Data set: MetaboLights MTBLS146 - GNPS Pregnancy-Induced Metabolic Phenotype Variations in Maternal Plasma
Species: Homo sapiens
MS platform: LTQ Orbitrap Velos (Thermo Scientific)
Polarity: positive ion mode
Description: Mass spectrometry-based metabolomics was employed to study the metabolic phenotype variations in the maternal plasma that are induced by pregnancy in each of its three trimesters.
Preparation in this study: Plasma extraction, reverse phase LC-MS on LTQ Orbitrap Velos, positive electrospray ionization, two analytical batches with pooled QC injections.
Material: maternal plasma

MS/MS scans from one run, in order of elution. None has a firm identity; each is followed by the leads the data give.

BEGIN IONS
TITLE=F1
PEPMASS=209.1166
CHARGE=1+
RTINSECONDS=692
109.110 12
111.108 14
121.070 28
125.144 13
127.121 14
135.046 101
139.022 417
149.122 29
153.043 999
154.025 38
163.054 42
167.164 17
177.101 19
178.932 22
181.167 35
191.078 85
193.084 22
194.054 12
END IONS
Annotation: Ion formula C12H17O3+; adduct and structure open. A better scan would help confirm this. Some main peaks are unassigned, so the spectrum may be mixed.

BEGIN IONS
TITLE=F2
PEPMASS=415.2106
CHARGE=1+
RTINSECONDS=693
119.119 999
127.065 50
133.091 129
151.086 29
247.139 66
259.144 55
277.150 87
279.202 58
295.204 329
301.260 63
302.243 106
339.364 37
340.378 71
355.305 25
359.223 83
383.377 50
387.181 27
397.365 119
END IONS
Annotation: Best ion formula, uncertain: C24H31O6+. A better scan would help confirm this. Some main peaks are unassigned, so the spectrum may be mixed.

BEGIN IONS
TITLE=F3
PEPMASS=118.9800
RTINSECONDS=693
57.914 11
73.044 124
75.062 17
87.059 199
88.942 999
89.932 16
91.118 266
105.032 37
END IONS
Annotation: Reads as inorganic or metal-containing ion. A better scan would help confirm this. Confidence 0.78.

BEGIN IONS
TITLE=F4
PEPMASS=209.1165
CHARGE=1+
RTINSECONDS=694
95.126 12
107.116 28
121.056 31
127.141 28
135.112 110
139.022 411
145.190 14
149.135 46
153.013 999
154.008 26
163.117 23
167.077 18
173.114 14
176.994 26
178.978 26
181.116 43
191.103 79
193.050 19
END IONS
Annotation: Ion formula C12H17O3+; adduct and structure open. A better scan would help confirm this. Some main peaks are unassigned, so the spectrum may be mixed.

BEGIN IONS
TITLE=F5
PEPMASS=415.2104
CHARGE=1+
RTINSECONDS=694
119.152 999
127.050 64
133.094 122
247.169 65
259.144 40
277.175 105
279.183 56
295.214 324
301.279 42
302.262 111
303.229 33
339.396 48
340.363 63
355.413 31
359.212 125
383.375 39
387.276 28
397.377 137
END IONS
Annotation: Best ion formula, uncertain: C24H31O6+. A better scan would help confirm this. Some main peaks are unassigned, so the spectrum may be mixed.

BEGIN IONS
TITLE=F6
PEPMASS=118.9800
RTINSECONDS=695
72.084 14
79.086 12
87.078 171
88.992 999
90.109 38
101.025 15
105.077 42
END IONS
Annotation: Reads as inorganic or metal-containing ion. A better scan would help confirm this. Confidence 0.78.

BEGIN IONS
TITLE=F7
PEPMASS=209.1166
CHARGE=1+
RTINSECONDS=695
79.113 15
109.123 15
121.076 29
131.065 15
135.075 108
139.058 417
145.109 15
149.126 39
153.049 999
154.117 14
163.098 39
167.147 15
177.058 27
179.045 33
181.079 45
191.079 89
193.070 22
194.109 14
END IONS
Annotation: Ion formula C12H17O3+; adduct and structure open. A better scan would help confirm this. Some main peaks are unassigned, so the spectrum may be mixed.

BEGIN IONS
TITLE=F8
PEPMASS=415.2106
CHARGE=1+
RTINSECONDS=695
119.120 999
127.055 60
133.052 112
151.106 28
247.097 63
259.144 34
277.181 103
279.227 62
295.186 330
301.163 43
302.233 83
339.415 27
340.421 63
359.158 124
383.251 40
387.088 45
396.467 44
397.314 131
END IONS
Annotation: Best ion formula, uncertain: C24H31O6+. A better scan would help confirm this. Some main peaks are unassigned, so the spectrum may be mixed.

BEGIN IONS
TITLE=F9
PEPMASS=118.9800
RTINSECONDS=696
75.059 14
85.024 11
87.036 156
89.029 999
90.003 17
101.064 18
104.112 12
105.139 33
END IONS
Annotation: Reads as inorganic or metal-containing ion. A better scan would help confirm this. Confidence 0.78.

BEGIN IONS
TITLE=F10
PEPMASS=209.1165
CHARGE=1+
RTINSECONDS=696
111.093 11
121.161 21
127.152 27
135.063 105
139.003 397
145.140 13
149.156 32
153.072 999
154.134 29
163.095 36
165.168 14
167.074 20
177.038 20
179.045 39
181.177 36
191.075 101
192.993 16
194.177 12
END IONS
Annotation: Ion formula C12H17O3+; adduct and structure open. A better scan would help confirm this. Some main peaks are unassigned, so the spectrum may be mixed.

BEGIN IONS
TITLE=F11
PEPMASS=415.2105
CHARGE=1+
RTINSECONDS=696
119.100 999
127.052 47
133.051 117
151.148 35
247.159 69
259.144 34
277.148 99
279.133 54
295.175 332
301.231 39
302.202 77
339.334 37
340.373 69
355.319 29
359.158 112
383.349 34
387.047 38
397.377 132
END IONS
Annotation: Best ion formula, uncertain: C24H31O6+. A better scan would help confirm this. Some main peaks are unassigned, so the spectrum may be mixed.

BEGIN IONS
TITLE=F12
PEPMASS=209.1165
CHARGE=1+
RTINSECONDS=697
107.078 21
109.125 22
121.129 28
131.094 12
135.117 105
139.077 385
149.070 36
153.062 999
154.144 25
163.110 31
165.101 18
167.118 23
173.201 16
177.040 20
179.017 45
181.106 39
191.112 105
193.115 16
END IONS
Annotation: Ion formula C12H17O3+; adduct and structure open. A better scan would help confirm this. Some main peaks are unassigned, so the spectrum may be mixed.

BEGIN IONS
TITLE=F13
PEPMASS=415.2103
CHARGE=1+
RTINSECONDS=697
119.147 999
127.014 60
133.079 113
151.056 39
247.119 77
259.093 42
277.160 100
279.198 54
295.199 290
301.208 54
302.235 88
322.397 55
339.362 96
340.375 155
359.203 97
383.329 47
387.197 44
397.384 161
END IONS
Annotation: Best ion formula, uncertain: C24H31O6+. A better scan would help confirm this. Some main peaks are unassigned, so the spectrum may be mixed.

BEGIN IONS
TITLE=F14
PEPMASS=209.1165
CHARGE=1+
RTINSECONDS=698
85.122 16
107.112 25
131.134 17
135.113 116
139.045 393
149.093 37
151.182 19
153.055 999 C8H9O3+ (loss of C4H8)
154.060 27
163.142 42
165.158 17
167.131 28
173.191 18
177.045 36
179.021 48
181.197 40
191.119 105
194.143 20
END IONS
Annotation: Best ion formula, uncertain: C12H17O3+. A better scan would help confirm this. Confidence 0.72.
Candidates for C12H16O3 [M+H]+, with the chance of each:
- Primin, CCCCCC1=CC(=O)C=C(OC)C1=O 0.15
- none of these 0.85

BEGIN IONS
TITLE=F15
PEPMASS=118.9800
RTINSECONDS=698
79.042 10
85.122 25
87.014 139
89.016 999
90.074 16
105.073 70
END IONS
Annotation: Reads as inorganic or metal-containing ion. A better scan would help confirm this. Confidence 0.78.
